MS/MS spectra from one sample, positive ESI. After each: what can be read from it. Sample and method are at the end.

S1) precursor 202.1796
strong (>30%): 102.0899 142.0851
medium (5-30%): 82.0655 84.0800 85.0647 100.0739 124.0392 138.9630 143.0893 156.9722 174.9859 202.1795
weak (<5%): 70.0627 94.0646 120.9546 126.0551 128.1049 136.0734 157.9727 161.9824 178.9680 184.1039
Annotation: Tentative composition C11H24NO2+. Much of the strong signal is not assigned to this ion. RT = 0.3 min

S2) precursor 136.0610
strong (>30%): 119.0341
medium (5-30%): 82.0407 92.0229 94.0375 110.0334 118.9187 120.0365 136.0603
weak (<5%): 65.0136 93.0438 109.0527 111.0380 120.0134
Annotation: Tentative composition C4H10NO4+. (p = 0.87). RT = 0.3 min.
Peaks: m/z 119.0341 C4H7O4+ | m/z 136.0603 C4H10NO4+ (precursor)

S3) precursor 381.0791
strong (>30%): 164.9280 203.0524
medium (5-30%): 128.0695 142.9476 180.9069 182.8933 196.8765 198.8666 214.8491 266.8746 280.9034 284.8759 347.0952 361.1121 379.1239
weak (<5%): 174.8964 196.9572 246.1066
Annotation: Reads as inorganic or metal-containing ion. (p = 0.80). RT = 0.2 min

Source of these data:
Source: Ceratotherium simum simum
Acquired on: maXis
Preparation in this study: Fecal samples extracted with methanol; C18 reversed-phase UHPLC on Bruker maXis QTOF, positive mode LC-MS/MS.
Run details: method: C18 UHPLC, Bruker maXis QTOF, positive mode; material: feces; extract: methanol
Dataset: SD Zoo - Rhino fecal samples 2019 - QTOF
Keywords: rhino, transition, fecal metabolome
